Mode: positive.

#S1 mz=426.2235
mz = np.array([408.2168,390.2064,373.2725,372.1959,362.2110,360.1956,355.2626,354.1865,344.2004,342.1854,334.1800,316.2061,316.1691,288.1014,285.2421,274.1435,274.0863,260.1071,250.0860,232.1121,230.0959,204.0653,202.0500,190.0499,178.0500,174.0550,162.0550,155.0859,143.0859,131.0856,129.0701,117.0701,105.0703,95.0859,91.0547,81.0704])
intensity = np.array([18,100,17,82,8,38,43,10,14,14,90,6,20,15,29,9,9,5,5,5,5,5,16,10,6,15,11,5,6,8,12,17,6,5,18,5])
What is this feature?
Fragments with one fitting formula: 129.0701 C10H9+, 117.0701 C9H9+, 91.0547 C7H7+. Commonly read as 91.0547 (benzyl or tropylium), though other structures fit. Observed at 379 s.

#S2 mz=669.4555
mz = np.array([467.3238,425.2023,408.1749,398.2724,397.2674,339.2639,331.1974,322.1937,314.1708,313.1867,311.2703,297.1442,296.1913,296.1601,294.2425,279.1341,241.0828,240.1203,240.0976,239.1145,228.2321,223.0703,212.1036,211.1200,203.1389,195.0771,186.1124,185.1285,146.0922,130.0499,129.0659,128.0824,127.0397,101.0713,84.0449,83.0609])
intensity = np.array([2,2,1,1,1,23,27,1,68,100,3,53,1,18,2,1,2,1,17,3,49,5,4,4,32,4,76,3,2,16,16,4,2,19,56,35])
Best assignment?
Fragments with one fitting formula: 101.0713 C4H9N2O+, 84.0449 C4H6NO+, 83.0609 C4H7N2+. Commonly read as 84.0449 (glutamate or glutamine fragment), though other structures fit. Observed at 382 s.

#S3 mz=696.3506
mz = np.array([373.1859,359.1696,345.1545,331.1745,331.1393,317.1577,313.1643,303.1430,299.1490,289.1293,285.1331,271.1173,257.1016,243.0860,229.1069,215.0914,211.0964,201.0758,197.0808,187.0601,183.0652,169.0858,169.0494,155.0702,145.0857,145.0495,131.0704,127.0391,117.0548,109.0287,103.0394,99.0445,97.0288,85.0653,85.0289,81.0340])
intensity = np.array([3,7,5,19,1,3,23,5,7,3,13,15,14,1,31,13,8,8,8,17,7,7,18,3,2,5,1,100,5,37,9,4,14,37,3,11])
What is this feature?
Fragments with one fitting formula: 127.0391 C6H7O3+, 109.0287 C6H5O2+, 85.0653 C5H9O+. Observed at 382 s.

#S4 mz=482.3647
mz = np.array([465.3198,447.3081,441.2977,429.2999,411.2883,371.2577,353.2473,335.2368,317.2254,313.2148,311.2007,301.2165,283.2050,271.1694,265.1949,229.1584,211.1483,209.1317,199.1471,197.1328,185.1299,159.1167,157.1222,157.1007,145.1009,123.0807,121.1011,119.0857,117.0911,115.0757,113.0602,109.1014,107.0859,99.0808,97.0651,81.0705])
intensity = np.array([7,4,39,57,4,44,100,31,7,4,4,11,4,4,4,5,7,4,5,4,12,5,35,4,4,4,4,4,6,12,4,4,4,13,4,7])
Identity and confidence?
Fragments with one fitting formula: 115.0757 C6H11O2+, 99.0808 C6H11O+, 81.0705 C6H9+. Observed at 385 s.

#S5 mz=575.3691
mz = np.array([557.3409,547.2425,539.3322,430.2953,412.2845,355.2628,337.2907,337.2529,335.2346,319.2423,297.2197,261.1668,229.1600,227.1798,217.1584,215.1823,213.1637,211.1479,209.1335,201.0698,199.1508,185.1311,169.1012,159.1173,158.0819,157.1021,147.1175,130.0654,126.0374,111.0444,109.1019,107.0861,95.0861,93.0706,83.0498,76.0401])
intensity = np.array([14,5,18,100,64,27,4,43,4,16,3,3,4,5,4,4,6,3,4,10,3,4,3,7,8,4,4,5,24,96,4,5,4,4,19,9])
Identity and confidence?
Main product ions: 430.2953 C26H40NO4+, 412.2845 C26H38NO3+, 355.2628 C24H35O2+, 337.2529 C24H33O+, 111.0444 C6H7O2+, 83.0498 C5H7O+. Ion formula probably C32H51N2O7+. Confidence 0.64. Observed at 385 s.

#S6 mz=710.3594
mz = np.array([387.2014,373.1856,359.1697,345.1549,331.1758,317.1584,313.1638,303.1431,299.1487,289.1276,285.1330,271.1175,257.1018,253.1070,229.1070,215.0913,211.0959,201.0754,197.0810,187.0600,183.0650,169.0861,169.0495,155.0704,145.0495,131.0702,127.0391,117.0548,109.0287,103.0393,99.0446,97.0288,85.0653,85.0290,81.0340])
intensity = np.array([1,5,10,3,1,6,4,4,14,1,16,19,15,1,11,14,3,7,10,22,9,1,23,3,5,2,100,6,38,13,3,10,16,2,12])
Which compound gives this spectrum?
Peaks explained: 169.0495 C8H9O4+, 127.0391 C6H7O3+, 109.0287 C6H5O2+. C32H56NO16+; most likely C32H52O16 as [M+NH4]+. No structure assigned. Confidence 0.71. Observed at 386 s.

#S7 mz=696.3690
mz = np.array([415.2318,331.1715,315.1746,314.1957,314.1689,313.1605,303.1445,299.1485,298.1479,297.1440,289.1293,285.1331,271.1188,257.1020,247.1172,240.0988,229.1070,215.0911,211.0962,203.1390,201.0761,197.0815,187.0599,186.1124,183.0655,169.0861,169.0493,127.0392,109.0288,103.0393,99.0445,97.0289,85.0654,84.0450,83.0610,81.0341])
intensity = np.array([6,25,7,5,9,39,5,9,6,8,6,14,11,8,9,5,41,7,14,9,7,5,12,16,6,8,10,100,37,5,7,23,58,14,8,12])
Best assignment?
Fragments with one fitting formula: 127.0392 C6H7O3+, 109.0288 C6H5O2+, 85.0654 C5H9O+. Observed at 387 s.

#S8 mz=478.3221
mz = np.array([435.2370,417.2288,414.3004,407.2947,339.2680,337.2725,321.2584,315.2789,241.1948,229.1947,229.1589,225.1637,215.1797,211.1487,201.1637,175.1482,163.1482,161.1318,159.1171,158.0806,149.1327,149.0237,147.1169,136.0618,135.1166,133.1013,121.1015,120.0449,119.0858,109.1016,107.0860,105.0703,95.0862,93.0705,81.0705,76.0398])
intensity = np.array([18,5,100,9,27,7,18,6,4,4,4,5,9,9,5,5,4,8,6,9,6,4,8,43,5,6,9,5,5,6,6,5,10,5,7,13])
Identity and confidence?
Fragments with one fitting formula: 136.0618 C5H6N5+, 95.0862 C7H11+, 76.0398 C2H6NO2+. Commonly read as 136.0618 (protonated adenine), though other structures fit. Observed at 389 s.

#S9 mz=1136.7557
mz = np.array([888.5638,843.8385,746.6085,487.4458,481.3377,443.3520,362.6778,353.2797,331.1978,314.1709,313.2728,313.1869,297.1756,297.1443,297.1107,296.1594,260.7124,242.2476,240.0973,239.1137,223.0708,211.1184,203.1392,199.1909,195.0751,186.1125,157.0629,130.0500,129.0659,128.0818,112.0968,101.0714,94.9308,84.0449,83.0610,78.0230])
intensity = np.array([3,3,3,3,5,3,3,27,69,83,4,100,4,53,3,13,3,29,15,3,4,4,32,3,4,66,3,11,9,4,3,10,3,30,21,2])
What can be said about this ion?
Fragments with one fitting formula: 130.0500 C5H8NO3+, 84.0449 C4H6NO+, 83.0610 C4H7N2+. Commonly read as 84.0449 (glutamate or glutamine fragment), though other structures fit. Observed at 390 s.

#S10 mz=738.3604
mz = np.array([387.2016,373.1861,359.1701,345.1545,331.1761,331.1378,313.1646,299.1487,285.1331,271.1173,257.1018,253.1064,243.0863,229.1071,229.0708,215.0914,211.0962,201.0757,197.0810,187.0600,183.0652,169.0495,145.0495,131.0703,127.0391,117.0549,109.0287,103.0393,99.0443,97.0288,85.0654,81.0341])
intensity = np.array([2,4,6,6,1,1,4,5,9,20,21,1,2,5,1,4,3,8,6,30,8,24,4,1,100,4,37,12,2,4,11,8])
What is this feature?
Fragments with one fitting formula: 127.0391 C6H7O3+, 109.0287 C6H5O2+, 103.0393 C4H7O3+. Formula candidates: C37H57NO12P+ 0.08. Observed at 394 s.

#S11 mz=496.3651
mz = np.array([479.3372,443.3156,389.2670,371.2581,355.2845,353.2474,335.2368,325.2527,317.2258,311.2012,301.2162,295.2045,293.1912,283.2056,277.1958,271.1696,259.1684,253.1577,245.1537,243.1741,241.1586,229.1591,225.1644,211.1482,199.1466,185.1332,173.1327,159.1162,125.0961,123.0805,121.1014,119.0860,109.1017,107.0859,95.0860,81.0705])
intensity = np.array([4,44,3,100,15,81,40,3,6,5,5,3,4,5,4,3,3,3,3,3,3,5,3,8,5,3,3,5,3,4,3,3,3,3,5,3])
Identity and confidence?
Peaks explained: 443.3156 C28H43O4+, 355.2845 C21H39O4+, 211.1482 C16H19+. C28H50NO6+; most likely C28H46O6 as [M+NH4]+. No structure assigned. Much of the strong signal is not assigned to this ion. Observed at 396 s.

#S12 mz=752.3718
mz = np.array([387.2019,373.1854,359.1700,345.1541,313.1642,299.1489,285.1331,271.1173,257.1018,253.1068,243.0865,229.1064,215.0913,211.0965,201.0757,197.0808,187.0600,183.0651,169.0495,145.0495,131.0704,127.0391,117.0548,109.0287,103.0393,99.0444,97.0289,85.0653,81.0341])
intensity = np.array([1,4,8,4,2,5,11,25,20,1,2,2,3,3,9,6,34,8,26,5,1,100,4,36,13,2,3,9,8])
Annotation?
Fragments with one fitting formula: 127.0391 C6H7O3+, 109.0287 C6H5O2+, 103.0393 C4H7O3+. Observed at 398 s.

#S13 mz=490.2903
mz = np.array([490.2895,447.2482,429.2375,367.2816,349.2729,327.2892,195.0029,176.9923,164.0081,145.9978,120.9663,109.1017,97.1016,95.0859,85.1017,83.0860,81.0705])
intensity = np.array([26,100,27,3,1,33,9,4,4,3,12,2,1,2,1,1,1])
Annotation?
Tentatively the lipid LPE 17:0 (C22H46NO7P, [M+Na]+). Confidence 0.97. Observed at 398 s.

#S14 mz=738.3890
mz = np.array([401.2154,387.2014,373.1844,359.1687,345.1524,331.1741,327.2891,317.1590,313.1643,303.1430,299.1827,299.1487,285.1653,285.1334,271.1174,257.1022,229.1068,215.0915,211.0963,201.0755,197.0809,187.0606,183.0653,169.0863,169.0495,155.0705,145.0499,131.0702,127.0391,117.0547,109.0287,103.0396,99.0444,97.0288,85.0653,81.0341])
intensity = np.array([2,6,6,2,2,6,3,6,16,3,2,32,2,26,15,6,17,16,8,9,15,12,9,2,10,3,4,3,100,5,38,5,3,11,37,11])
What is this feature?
Fragments with one fitting formula: 127.0391 C6H7O3+, 109.0287 C6H5O2+, 85.0653 C5H9O+. Observed at 398 s.

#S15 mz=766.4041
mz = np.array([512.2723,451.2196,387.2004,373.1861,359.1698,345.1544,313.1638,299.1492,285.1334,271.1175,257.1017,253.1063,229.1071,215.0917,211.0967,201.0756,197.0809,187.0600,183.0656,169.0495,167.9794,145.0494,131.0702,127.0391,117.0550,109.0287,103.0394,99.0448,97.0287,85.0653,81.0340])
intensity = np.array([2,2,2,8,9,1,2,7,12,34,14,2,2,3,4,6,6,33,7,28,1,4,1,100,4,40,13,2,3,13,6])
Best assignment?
Fragments with one fitting formula: 127.0391 C6H7O3+, 109.0287 C6H5O2+, 103.0394 C4H7O3+. Observed at 399 s.

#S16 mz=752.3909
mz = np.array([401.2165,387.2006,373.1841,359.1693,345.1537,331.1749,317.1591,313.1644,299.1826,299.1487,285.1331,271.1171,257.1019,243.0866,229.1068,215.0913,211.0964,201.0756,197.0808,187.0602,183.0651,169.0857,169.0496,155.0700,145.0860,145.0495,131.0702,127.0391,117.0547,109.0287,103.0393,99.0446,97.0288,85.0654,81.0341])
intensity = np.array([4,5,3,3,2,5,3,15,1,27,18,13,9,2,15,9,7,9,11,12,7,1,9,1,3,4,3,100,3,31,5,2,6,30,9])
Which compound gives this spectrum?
Fragments with one fitting formula: 127.0391 C6H7O3+, 109.0287 C6H5O2+, 85.0654 C5H9O+. Observed at 402 s.

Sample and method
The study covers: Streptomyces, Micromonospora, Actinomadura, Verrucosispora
Instrument: Q Exactive
Study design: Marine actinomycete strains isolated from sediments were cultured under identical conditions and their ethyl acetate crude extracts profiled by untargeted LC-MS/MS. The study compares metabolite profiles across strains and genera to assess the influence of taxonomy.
Preparation in this study: Strains grown 7 days in medium A1 at 30 C, broth extracted with EtOAc, dissolved in MeOH at 2 mg/mL; Vanquish UHPLC, Kinetex C18 column, Q Exactive positive mode DDA.
Strain: PTE-049
Extract: ethyl acetate
Time: 7 days
Medium: medium A1
Method: Q Exactive, C18, positive mode
Material: bacterial culture crude extract
Study: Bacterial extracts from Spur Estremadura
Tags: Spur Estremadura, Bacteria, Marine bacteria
